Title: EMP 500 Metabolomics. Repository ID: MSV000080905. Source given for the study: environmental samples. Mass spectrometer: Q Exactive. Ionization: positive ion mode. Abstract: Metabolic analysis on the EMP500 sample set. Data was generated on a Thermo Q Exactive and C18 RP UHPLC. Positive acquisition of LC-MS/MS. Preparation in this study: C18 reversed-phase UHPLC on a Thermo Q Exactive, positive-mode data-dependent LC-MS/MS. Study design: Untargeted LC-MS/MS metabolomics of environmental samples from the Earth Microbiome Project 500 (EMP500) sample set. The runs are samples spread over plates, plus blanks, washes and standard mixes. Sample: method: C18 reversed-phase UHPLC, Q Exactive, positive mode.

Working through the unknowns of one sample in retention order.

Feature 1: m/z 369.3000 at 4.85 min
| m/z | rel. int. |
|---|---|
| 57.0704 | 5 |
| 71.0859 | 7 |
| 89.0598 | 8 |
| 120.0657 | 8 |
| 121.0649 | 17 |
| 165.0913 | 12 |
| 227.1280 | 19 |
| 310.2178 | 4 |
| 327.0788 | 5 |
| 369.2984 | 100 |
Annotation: Best ion formula, uncertain: C22H41O4+. A better scan would help confirm this. Estimated probability 0.79.
Peak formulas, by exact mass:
  m/z 57.0704 C4H9+
  m/z 71.0859 C5H11+
  m/z 121.0649 C8H9O+
  m/z 165.0913 C10H13O2+
  m/z 227.1280 C12H19O4+
  m/z 369.2984 precursor

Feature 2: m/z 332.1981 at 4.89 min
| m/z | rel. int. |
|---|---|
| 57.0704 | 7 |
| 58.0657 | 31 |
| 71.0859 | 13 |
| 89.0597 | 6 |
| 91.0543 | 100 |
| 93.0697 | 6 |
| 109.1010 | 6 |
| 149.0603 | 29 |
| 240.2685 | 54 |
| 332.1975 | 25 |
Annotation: By mass alone: 109.1010 C8H13+, 93.0697 C7H9+, 91.0543 C7H7+, 89.0597 C4H9O2+, 71.0859 C5H11+, 58.0657 C3H8N+, 57.0704 C4H9+. Commonly read as 91.0543 (benzyl or tropylium), though other structures fit.

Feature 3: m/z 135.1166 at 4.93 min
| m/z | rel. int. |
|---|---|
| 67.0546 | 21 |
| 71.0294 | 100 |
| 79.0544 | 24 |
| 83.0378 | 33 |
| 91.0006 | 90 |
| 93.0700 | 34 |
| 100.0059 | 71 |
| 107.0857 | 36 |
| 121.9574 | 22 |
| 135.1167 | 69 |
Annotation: Composition C10H15+; not identified further. Much of the strong signal is not assigned to this ion.

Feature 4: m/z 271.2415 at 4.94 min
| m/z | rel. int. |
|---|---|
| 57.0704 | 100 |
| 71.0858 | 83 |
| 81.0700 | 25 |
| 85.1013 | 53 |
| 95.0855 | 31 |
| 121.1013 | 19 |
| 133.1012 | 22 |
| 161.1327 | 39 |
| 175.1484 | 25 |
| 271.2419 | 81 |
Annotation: Best ion formula, uncertain: C20H31+. Estimated probability 0.80.
Peak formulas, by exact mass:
  m/z 57.0704 C4H9+
  m/z 71.0858 C5H11+
  m/z 81.0700 C6H9+
  m/z 85.1013 C6H13+
  m/z 95.0855 C7H11+
  m/z 121.1013 C9H13+
  m/z 133.1012 C10H13+
  m/z 161.1327 C12H17+
  m/z 175.1484 C13H19+ (loss of C7H12)
  m/z 271.2419 precursor

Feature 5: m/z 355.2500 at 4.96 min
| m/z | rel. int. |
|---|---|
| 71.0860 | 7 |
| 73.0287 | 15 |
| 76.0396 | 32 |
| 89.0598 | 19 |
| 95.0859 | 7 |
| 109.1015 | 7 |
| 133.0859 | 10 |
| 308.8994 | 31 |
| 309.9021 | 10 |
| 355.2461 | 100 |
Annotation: By mass alone: 133.0859 C6H13O3+, 109.1015 C8H13+, 95.0859 C7H11+, 89.0598 C4H9O2+, 76.0396 C2H6NO2+, 73.0287 C3H5O2+, 71.0860 C5H11+. Commonly read as 133.0859 (polyethylene glycol unit), 89.0598 (polyethylene glycol unit), though other structures fit.

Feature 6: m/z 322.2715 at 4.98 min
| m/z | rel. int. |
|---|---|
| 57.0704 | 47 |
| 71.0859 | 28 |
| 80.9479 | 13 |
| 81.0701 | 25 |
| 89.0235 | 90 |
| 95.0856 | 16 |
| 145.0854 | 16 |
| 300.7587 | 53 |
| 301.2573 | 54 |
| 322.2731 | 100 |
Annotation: [M+Na]+ of C18H37NO2; a weak lead is Palmitoylethanolamide, CCCCCCCCCCCCCCCC(=O)NCCO or something close to it. Another ion of the same compound would help confirm this. Estimated probability 0.70.
Peak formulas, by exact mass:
  m/z 57.0704 C4H9+
  m/z 71.0859 C5H11+
  m/z 81.0701 C6H9+
  m/z 95.0856 C7H11+
  m/z 322.2731 precursor

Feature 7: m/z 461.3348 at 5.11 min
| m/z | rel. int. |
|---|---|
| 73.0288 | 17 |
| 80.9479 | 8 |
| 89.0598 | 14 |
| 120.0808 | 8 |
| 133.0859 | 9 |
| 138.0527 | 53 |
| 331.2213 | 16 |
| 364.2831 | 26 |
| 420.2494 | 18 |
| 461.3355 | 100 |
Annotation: Best ion formula, uncertain: C25H46N2NaO4+. Estimated probability 0.77.
Peak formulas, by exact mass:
  m/z 73.0288 C3H5O2+
  m/z 120.0808 C8H10N+
  m/z 138.0527 C5H9NNaO2+
  m/z 461.3355 precursor

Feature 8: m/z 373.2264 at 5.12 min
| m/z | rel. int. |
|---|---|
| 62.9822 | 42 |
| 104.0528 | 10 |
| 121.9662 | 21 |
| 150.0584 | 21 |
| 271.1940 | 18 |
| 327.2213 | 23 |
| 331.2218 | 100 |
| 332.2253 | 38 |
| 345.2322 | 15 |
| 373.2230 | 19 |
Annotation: Best ion formula, uncertain: C15H34NO9+. What was isolated is the M+1 isotope of that ion.

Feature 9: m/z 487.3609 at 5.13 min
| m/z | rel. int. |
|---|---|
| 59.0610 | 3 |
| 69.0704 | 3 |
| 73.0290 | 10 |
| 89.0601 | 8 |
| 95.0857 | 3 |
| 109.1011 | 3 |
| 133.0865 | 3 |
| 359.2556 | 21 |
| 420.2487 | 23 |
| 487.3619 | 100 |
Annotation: Best ion formula, uncertain: C25H52NaO7+. Another ion of the same compound would help confirm this.

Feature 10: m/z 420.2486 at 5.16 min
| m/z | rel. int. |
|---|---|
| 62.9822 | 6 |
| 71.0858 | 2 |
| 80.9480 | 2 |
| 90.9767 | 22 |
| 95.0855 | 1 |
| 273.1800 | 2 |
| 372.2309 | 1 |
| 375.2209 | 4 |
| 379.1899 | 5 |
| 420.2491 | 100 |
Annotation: Best ion formula, uncertain: C25H35NNaO3+. Another ion of the same compound would help confirm this.

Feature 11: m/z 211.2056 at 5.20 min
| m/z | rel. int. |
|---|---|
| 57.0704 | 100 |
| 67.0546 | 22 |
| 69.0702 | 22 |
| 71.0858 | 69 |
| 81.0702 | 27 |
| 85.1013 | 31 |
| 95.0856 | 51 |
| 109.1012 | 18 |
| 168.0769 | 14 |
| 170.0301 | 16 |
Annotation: [M+H-H2O]+ of C14H28O2; a weak lead is Myristic acid, CCCCCCCCCCCCCC(=O)O or something close to it. Likely class: Fatty Acyls. Estimated probability 0.66.
Chance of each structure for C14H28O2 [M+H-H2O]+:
  Myristic acid, CCCCCCCCCCCCCC(=O)O, p=0.66
  2-hydroxytetradecan-5-one, CCCCCCCCCC(=O)CCC(C)O, p=0.08
  1-hydroxytetradecan-4-one, CCCCCCCCCCC(=O)CCCO, p=0.05
  none of these, p=0.21
Peak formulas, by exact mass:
  m/z 57.0704 C4H9+
  m/z 67.0546 C5H7+
  m/z 69.0702 C5H9+
  m/z 71.0858 C5H11+
  m/z 81.0702 C6H9+
  m/z 85.1013 C6H13+
  m/z 95.0856 C7H11+
  m/z 109.1012 C8H13+

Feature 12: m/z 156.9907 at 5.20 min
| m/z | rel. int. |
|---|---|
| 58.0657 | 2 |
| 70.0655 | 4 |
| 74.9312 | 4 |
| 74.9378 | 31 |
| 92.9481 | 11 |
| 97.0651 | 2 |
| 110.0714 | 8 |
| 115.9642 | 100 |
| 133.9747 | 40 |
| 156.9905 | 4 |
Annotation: Likely inorganic or metal-containing ion. Estimated probability 0.80.

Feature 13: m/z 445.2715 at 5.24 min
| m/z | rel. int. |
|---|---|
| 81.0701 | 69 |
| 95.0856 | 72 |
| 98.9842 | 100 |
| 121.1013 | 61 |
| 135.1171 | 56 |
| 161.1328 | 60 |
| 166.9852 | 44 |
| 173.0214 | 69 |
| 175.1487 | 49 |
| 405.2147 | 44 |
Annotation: Best ion formula, uncertain: C28H38NaO3+. Another ion of the same compound would help confirm this. Estimated probability 0.62.
Peak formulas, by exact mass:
  m/z 81.0701 C6H9+
  m/z 95.0856 C7H11+
  m/z 121.1013 C9H13+
  m/z 135.1171 C10H15+
  m/z 161.1328 C12H17+
  m/z 173.0214 C8H6NaO3+
  m/z 175.1487 C13H19+

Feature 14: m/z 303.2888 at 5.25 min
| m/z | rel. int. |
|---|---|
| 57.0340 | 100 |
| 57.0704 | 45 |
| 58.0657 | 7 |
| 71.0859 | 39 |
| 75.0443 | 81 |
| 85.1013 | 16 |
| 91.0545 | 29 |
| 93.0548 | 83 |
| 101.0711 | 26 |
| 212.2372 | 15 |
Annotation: Tentatively the lipid MG O-15:0 (C18H38O3, [M+H]+). Estimated probability 0.53.
Peak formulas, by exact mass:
  m/z 57.0340 C3H5O+
  m/z 57.0704 C4H9+
  m/z 71.0859 C5H11+
  m/z 75.0443 C3H7O2+
  m/z 85.1013 C6H13+
  m/z 93.0548 C3H9O3+

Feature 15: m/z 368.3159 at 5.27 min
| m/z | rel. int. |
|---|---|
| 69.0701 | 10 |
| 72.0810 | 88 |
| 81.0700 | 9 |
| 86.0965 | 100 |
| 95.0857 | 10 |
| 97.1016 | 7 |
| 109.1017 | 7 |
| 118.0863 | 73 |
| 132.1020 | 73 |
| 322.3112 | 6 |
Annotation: Tentatively the lipid FA 16:1 amide of leucine (C22H41NO3, [M+H]+). Estimated probability 0.67.
Peak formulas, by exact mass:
  m/z 69.0701 C5H9+
  m/z 72.0810 C4H10N+
  m/z 81.0700 C6H9+
  m/z 86.0965 C5H12N+
  m/z 95.0857 C7H11+
  m/z 97.1016 C7H13+
  m/z 109.1017 C8H13+
  m/z 118.0863 C5H12NO2+
  m/z 132.1020 C6H14NO2+
  m/z 322.3112 C21H40NO+ (loss of CH2O2)

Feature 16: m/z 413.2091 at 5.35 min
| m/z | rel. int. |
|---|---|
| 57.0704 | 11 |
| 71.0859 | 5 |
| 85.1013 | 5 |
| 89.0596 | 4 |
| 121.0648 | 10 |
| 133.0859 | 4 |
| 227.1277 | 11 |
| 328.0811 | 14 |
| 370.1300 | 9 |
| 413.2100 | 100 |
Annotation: By mass alone: 133.0859 C6H13O3+, 121.0648 C8H9O+, 89.0596 C4H9O2+, 85.1013 C6H13+, 71.0859 C5H11+, 57.0704 C4H9+. Commonly read as 133.0859 (polyethylene glycol unit), 89.0596 (polyethylene glycol unit), though other structures fit.

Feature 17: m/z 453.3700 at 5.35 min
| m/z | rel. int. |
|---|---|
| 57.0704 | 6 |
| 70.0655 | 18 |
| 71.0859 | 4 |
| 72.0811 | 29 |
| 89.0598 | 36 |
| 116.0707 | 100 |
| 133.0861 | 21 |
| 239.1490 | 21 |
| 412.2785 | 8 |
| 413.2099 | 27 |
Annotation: Likely formula C26H48N2O4 ([M+H]+, ion C26H49N2O4+). Likely class: Carboxylic acids and derivatives. Another ion of the same compound would help confirm this. Estimated probability 0.84.
Peak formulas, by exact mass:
  m/z 57.0704 C4H9+
  m/z 70.0655 C4H8N+
  m/z 71.0859 C5H11+
  m/z 72.0811 C4H10N+
  m/z 116.0707 C5H10NO2+

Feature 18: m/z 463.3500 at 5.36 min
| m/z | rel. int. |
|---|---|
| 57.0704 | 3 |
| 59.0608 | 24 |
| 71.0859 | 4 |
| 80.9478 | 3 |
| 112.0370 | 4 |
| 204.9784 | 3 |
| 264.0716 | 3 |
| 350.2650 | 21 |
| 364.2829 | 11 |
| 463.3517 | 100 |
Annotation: By mass alone: 71.0859 C5H11+, 59.0608 C2H7N2+, 57.0704 C4H9+.

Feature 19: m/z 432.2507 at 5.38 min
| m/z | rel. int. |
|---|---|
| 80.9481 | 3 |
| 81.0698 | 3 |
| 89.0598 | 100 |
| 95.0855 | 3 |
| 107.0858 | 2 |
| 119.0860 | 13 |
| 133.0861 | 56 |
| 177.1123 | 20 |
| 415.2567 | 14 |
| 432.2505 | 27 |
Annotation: Tentative formulas, best first: C21H39NO6P+ (82% of fragment height). By mass alone: 133.0861 C6H13O3+, 119.0860 C9H11+, 89.0598 C4H9O2+. Commonly read as 133.0861 (polyethylene glycol unit), 89.0598 (polyethylene glycol unit), though other structures fit.

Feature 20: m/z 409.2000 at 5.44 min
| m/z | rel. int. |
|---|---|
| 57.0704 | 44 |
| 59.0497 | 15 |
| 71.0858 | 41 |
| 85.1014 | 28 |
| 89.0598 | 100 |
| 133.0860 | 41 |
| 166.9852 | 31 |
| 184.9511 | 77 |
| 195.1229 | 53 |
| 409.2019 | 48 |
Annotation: Best ion formula, uncertain: C18H37N2O2S3+. A better scan would help confirm this. Estimated probability 0.57.
Chance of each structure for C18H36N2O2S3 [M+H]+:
  S-(dibutylcarbamoyldisulfanyl) N,N-dibutylcarbamothioate, CCCCN(CCCC)C(=O)SSSC(=O)N(CCCC)CCCC, p=0.34
  none of these, p=0.66
Peak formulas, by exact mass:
  m/z 57.0704 C4H9+
  m/z 59.0497 C3H7O+
  m/z 71.0858 C5H11+
  m/z 85.1014 C6H13+
  m/z 166.9852 C7H5NS2+•
  m/z 409.2019 precursor

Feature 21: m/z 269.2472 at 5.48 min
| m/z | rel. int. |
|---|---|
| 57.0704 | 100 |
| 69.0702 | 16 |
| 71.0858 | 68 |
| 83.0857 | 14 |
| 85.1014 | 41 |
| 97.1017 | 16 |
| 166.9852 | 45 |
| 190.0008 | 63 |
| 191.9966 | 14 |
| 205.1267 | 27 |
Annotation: Likely formula C17H32O2 ([M+H]+, ion C17H33O2+). Estimated probability 0.74.
Peak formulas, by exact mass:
  m/z 57.0704 C4H9+
  m/z 69.0702 C5H9+
  m/z 71.0858 C5H11+
  m/z 83.0857 C6H11+
  m/z 85.1014 C6H13+
  m/z 97.1017 C7H13+

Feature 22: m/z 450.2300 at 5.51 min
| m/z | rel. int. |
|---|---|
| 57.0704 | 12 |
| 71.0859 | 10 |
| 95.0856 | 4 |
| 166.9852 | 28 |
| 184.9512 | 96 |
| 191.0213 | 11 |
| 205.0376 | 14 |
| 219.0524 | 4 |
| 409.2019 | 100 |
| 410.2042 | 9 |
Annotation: By mass alone: 71.0859 C5H11+, 57.0704 C4H9+.

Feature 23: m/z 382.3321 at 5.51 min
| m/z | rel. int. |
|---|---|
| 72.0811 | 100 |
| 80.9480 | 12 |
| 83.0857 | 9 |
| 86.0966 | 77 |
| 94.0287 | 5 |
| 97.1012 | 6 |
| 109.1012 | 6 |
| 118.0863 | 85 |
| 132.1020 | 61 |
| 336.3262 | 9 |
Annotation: Tentatively the lipid FA 17:1 amide of leucine (C23H43NO3, [M+H]+). Estimated probability 0.59.
Peak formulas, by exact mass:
  m/z 72.0811 C4H10N+
  m/z 83.0857 C6H11+
  m/z 86.0966 C5H12N+
  m/z 94.0287 C5H4NO+
  m/z 97.1012 C7H13+
  m/z 109.1012 C8H13+
  m/z 118.0863 C5H12NO2+
  m/z 132.1020 C6H14NO2+
  m/z 336.3262 C22H42NO+ (loss of CH2O2)

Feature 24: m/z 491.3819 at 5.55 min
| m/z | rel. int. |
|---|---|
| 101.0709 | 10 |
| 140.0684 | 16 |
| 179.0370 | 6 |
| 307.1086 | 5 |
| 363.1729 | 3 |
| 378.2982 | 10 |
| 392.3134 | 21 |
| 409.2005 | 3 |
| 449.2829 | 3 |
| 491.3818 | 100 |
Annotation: Best ion formula, uncertain: C27H52N2NaO4+. Estimated probability 0.86.
Peak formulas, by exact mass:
  m/z 101.0709 C4H9N2O+
  m/z 140.0684 C5H11NNaO2+
  m/z 378.2982 C21H41NNaO3+
  m/z 392.3134 C22H43NNaO3+ (loss of C5H9NO)
  m/z 491.3818 precursor

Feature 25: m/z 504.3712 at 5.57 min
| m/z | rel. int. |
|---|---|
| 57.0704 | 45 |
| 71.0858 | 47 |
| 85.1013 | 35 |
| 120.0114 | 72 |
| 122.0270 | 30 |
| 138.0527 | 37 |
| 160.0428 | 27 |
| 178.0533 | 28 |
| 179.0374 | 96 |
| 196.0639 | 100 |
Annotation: By mass alone: 85.1013 C6H13+, 71.0858 C5H11+, 57.0704 C4H9+.

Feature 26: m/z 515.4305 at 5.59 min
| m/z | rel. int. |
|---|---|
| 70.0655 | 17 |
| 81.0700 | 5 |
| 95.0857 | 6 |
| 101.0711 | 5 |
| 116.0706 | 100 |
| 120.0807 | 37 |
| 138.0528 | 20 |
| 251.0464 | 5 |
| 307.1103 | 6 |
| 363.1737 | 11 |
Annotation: By mass alone: 120.0807 C8H10N+, 116.0706 C5H10NO2+, 95.0857 C7H11+, 81.0700 C6H9+, 70.0655 C4H8N+. Commonly read as 120.0807 (phenylalanine immonium), 70.0655 (proline immonium), though other structures fit.

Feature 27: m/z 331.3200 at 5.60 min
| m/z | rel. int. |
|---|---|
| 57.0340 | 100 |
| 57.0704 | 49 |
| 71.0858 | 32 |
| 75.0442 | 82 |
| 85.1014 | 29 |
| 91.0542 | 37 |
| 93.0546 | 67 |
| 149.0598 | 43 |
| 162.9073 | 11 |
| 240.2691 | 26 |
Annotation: Likely the lipid MG O-17:0 (C20H42O3, [M+H]+). Estimated probability 0.83.
Peak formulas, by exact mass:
  m/z 57.0340 C3H5O+
  m/z 57.0704 C4H9+
  m/z 71.0858 C5H11+
  m/z 75.0442 C3H7O2+
  m/z 85.1014 C6H13+
  m/z 93.0546 C3H9O3+

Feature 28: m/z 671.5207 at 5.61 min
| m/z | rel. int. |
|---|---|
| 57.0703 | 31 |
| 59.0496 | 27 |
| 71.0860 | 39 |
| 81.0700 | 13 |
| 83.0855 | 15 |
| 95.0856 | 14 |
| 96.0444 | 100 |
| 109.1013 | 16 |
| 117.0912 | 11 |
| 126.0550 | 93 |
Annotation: Tentative formulas, best first: C37H71N2O8+ (93% of fragment height). By mass alone: 126.0550 C6H8NO2+, 117.0912 C6H13O2+, 109.1013 C8H13+, 96.0444 C5H6NO+, 95.0856 C7H11+, 83.0855 C6H11+, 81.0700 C6H9+, 71.0860 C5H11+, 59.0496 C3H7O+, 57.0703 C4H9+.

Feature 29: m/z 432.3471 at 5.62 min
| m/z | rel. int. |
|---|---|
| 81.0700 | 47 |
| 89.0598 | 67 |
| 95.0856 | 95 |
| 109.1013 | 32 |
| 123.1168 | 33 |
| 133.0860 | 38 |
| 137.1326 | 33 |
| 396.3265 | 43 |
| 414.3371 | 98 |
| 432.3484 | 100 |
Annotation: Likely formula C27H45NO3 ([M+H]+, ion C27H46NO3+). Estimated probability 0.81.
Peak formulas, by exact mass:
  m/z 81.0700 C6H9+
  m/z 95.0856 C7H11+
  m/z 109.1013 C8H13+
  m/z 123.1168 C9H15+
  m/z 137.1326 C10H17+
  m/z 396.3265 C27H42NO+ (loss of 2 H2O)
  m/z 414.3371 C27H44NO2+ (loss of H2O)
  m/z 432.3484 precursor

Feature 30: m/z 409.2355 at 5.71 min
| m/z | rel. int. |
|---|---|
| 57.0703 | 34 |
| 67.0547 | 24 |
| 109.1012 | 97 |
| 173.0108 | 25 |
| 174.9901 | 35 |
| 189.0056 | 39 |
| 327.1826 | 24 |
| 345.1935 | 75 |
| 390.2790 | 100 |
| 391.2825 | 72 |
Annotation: By mass alone: 109.1012 C8H13+, 67.0547 C5H7+, 57.0703 C4H9+.

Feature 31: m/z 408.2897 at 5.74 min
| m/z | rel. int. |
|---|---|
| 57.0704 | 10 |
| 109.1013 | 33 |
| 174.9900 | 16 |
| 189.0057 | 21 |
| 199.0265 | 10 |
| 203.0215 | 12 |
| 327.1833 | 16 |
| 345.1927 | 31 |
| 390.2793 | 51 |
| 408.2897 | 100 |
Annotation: Best ion formula, uncertain: C27H38NO2+.

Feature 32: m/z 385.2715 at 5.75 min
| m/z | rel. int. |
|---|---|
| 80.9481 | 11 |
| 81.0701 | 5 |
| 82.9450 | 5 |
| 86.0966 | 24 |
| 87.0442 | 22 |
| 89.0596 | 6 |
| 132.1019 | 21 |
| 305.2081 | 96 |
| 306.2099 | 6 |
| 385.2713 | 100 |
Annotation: By mass alone: 132.1019 C6H14NO2+, 89.0596 C4H9O2+, 87.0442 C4H7O2+, 86.0966 C5H12N+, 81.0701 C6H9+. Commonly read as 86.0966 (leucine or isoleucine immonium), though other structures fit.

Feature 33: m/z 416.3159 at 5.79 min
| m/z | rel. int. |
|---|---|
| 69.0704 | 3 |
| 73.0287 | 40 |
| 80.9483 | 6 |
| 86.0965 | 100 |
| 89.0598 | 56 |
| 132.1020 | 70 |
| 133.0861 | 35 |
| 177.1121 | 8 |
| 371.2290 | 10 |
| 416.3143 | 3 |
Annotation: Best ion formula, uncertain: C26H42NO3+. Estimated probability 0.63.
Peak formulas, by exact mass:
  m/z 73.0287 C3H5O2+
  m/z 86.0965 C5H12N+
  m/z 132.1020 C6H14NO2+
  m/z 416.3143 precursor

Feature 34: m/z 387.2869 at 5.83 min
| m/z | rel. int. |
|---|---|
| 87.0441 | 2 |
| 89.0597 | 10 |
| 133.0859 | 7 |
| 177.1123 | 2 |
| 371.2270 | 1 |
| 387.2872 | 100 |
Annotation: Tentative formulas, best first: C20H39N2O5+ (88% of fragment height). By mass alone: 133.0859 C6H13O3+, 89.0597 C4H9O2+, 87.0441 C4H7O2+. Commonly read as 133.0859 (polyethylene glycol unit), 89.0597 (polyethylene glycol unit), though other structures fit.
